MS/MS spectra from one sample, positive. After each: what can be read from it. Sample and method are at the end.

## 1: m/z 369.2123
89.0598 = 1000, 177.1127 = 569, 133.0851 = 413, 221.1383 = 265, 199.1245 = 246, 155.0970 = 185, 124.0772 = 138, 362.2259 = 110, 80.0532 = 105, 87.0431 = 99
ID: Reads as magnesium adduct ion (MgC15H36NO5Cl+). Confidence 0.52. RT = 3.3 min

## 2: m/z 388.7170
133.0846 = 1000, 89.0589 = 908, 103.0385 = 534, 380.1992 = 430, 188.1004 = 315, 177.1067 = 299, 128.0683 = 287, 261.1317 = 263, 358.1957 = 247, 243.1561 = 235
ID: Low-mass fragments fit 103.0385 C4H7O3+, 89.0589 C4H9O2+. Possible markers: 89.0589 (polyethylene glycol unit). Formula: undetermined. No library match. RT = 3.3 min

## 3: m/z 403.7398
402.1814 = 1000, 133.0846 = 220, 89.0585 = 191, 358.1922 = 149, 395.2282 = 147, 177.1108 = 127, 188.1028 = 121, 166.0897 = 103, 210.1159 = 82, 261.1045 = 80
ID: Low-mass fragments fit 89.0585 C4H9O2+. Possible markers: 89.0585 (polyethylene glycol unit). Formula: undetermined. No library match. RT = 3.4 min

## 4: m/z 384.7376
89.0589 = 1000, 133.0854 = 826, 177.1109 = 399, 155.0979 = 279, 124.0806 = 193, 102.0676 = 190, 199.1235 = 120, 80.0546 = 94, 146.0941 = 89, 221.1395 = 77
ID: Low-mass fragments fit 133.0854 C6H13O3+, 89.0589 C4H9O2+. Possible markers: 133.0854 (polyethylene glycol unit), 89.0589 (polyethylene glycol unit). Formula: undetermined. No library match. RT = 3.4 min

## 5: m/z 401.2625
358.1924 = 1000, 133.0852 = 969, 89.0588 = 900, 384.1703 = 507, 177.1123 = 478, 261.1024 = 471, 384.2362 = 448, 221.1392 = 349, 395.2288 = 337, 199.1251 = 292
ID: Low-mass fragments fit 133.0852 C6H13O3+, 89.0588 C4H9O2+. Possible markers: 133.0852 (polyethylene glycol unit), 89.0588 (polyethylene glycol unit). Formula: undetermined. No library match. RT = 3.4 min

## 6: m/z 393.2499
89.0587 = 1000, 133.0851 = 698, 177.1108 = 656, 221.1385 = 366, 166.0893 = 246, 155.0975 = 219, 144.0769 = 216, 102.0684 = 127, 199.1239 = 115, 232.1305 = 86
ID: Low-mass fragments fit 133.0851 C6H13O3+, 89.0587 C4H9O2+. Possible markers: 133.0851 (polyethylene glycol unit), 89.0587 (polyethylene glycol unit). Formula: undetermined. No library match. RT = 3.4 min

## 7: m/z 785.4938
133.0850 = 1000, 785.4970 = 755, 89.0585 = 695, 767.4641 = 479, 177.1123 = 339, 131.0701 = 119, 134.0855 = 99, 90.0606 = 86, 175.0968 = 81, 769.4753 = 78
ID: Likely HO-PEG17-OH, OCCOCCOCCOCCOCCOCCOCCOCCOCCOCCOCCOCCOCCOCCOCCOCCOCCO (C34H70O18, [M+NH4]+). The selected precursor is its M+1 isotope peak. Confidence 0.83. RT = 3.4 min

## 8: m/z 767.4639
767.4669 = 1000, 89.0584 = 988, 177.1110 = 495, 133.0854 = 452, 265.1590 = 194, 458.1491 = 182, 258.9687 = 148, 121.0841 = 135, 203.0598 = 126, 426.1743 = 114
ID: Low-mass fragments fit 133.0854 C6H13O3+, 89.0584 C4H9O2+. Possible markers: 133.0854 (polyethylene glycol unit), 89.0584 (polyethylene glycol unit). Formula: undetermined. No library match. RT = 3.4 min

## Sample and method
Source: Homo sapiens
Acquired on: maXis
Study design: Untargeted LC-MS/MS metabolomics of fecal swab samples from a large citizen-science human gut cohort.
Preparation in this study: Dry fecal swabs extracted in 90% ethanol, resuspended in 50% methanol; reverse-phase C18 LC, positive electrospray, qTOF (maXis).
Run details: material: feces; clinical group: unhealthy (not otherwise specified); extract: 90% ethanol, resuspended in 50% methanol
Study: AmericanGut3K dataset
Keywords: Fecal
